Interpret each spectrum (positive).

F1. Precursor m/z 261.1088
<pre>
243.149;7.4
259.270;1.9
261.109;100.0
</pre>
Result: Ion formula probably C15H17O4+. This scan alone may not settle the call. It comes off at 542 s.

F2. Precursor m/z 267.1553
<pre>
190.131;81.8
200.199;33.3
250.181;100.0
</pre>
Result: Ion formula probably C13H24NaO4+. This scan alone may not settle the call. It comes off at 533 s.

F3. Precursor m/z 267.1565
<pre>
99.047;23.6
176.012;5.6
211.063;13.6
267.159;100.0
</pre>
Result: Ion formula probably C15H23O4+. This scan alone may not settle the call. It comes off at 585 s.

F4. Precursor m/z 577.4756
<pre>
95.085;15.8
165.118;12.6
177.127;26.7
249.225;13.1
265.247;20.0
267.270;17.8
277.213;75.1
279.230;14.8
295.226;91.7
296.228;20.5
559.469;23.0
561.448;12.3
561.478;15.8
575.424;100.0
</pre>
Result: Ion formula probably C36H65O5+. The call may need more than this one scan. It comes off at 528 s.
Peaks: 95.085 C7H11+; 177.127 C12H17O+; 267.270 C18H35O+; 277.213 C18H29O2+; 279.230 C18H31O2+; 295.226 C18H31O3+; 559.469 C36H63O4+ (H2O lost); 561.448 C35H61O5+ (CH4 lost)

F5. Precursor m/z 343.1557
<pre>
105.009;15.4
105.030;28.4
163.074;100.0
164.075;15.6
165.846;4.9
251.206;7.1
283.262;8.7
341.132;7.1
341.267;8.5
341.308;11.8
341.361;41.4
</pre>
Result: Composition C20H23O5+; not identified further. This scan alone may not settle the call. It comes off at 533 s.

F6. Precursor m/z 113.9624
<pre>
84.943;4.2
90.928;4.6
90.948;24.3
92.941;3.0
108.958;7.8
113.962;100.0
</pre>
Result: Probably not a sample metabolite as such: iron adduct ion, FeC2H4NO+. This scan alone may not settle the call. It comes off at 601 s.

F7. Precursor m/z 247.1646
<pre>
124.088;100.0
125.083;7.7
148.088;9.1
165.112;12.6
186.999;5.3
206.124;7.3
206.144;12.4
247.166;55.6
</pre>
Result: Ion formula probably C12H19N6+. It comes off at 595 s.
Peaks: 124.088 C6H10N3+; 125.083 C5H9N4+; 148.088 C8H10N3+ (C4H9N3 lost); 165.112 C8H13N4+ (C4H6N2 lost); 247.166 C12H19N6+ precursor

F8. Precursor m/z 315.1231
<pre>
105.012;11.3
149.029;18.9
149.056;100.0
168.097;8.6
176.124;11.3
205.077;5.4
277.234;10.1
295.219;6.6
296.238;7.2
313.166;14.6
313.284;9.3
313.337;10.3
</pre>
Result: C16H20NaO5+; most likely C16H20O5 as [M+Na]+. No structure assigned. This scan alone may not settle the call. It comes off at 528 s.
Ranked candidates for C16H20O5 [M+Na]+: 2-[2-(2-prop-2-ynoxyethoxy)ethoxy]ethyl benzoate, C#CCOCCOCCOCCOC(=O)c1ccccc1, p=23%; not listed, p=77%
Peaks: 149.056 C7H10NaO2+

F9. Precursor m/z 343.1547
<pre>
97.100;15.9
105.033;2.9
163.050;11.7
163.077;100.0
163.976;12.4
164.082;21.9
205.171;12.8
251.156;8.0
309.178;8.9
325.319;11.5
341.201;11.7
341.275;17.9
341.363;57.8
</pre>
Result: [M+H]+ of C20H22O5; a weak lead is Di(propylene glycol) dibenzoate, CC(COCC(C)OC(=O)c1ccccc1)OC(=O)c1ccccc1 or something close to it. It comes off at 535 s.

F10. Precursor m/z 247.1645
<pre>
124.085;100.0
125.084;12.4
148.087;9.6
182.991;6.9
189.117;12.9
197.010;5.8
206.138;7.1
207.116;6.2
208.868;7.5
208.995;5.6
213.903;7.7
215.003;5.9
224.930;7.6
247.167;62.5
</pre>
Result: Ion formula probably C12H19N6+. This scan alone may not settle the call. It comes off at 601 s.
Peaks: 124.085 C6H10N3+; 148.087 C8H10N3+ (C4H9N3 lost); 206.138 C10H16N5+ (C2H3N lost); 247.167 C12H19N6+ precursor

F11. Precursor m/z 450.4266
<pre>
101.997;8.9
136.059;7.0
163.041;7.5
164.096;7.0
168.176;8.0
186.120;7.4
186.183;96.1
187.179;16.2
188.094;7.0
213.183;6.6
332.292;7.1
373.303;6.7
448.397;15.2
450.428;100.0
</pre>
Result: Formula candidates: C29H56NO2+ 0.22. Small ions: 168.176 C11H22N+. It comes off at 540 s.

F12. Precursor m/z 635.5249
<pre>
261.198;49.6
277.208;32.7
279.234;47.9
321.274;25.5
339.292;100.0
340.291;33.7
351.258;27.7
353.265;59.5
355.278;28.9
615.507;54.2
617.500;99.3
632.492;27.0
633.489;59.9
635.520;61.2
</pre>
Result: Ion formula probably C39H71O6+. This scan alone may not settle the call. Much of the strong signal is not assigned to this ion. It comes off at 529 s.

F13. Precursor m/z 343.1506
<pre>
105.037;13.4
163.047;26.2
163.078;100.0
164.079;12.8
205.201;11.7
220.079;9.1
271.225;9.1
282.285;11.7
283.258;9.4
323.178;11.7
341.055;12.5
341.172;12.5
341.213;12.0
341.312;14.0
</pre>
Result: Ion formula probably C20H23O5+. This scan alone may not settle the call. Much of the strong signal is not assigned to this ion. It comes off at 527 s.

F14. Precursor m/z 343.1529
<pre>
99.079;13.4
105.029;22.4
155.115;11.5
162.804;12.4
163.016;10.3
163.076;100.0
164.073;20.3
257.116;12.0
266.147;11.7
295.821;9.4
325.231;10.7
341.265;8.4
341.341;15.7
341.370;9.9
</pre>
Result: [M+H]+ of C20H22O5; probably Di(propylene glycol) dibenzoate, CC(COCC(C)OC(=O)c1ccccc1)OC(=O)c1ccccc1 or a near isomer. Likely class: Benzene and substituted derivatives. This scan alone may not settle the call. It comes off at 532 s.
Ranked candidates for C20H22O5 [M+H]+: Di(propylene glycol) dibenzoate, CC(COCC(C)OC(=O)c1ccccc1)OC(=O)c1ccccc1, p=31%; 2-(2-benzoyloxypropoxy)propyl benzoate, CC(COC(=O)c1ccccc1)OCC(C)OC(=O)c1ccccc1, p=9%; 3-(3-benzoyloxypropoxy)propyl benzoate, O=C(OCCCOCCCOC(=O)c1ccccc1)c1ccccc1, p=4%; 2-(1-benzoyloxypropan-2-yloxy)propyl benzoate, CC(COC(=O)c1ccccc1)OC(C)COC(=O)c1ccccc1, p=3%; not listed, p=53%
Peaks: 99.079 C6H11O+; 163.076 C10H11O2+; 257.116 C16H17O3+ (C4H6O2 lost)

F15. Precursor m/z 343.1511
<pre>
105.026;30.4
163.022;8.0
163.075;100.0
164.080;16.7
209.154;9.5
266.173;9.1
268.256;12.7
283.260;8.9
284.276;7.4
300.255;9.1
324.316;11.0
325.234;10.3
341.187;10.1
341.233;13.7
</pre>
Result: [M+H]+ of C20H22O5; best candidate, uncertain: Di(propylene glycol) dibenzoate, CC(COCC(C)OC(=O)c1ccccc1)OC(=O)c1ccccc1. Much of the strong signal is not assigned to this ion. It comes off at 566 s.

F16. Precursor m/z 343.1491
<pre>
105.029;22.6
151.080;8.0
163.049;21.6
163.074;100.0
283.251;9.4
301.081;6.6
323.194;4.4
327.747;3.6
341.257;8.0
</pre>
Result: [M+H]+ of C20H22O5; best candidate, uncertain: Di(propylene glycol) dibenzoate, CC(COCC(C)OC(=O)c1ccccc1)OC(=O)c1ccccc1. This scan alone may not settle the call. It comes off at 565 s.
Ranked candidates for C20H22O5 [M+H]+: Di(propylene glycol) dibenzoate, CC(COCC(C)OC(=O)c1ccccc1)OC(=O)c1ccccc1, p=65%; 2-(2-benzoyloxypropoxy)propyl benzoate, CC(COC(=O)c1ccccc1)OCC(C)OC(=O)c1ccccc1, p=3%; not listed, p=32%
Peaks: 163.074 C10H11O2+

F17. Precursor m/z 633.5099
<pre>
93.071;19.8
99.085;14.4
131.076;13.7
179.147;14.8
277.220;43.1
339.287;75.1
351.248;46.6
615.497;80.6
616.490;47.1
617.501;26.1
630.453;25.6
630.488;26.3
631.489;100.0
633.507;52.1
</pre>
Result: Mass differences fit NH3 to 616.490, H2O to 615.497. Small ions: 93.071 C7H9+. It comes off at 561 s.

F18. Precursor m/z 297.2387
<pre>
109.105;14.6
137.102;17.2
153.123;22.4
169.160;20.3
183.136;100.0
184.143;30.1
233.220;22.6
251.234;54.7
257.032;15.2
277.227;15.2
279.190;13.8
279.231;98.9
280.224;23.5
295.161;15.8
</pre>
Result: Ion formula probably C18H33O3+. This scan alone may not settle the call. It comes off at 568 s.

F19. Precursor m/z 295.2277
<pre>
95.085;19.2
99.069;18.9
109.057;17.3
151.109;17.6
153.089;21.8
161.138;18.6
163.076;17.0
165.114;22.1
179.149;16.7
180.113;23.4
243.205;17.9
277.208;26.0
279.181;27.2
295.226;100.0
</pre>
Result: Composition C18H31O3+; not identified further. This scan alone may not settle the call. Much of the strong signal is not assigned to this ion. It comes off at 526 s.

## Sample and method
Source given for the study: environmental samples
Mass spectrometer: maXis
Setting: semi-arid steppe facility
Method: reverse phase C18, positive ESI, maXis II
Material: soil swab near human cadaver
Treatment: cadaver decomposition
Data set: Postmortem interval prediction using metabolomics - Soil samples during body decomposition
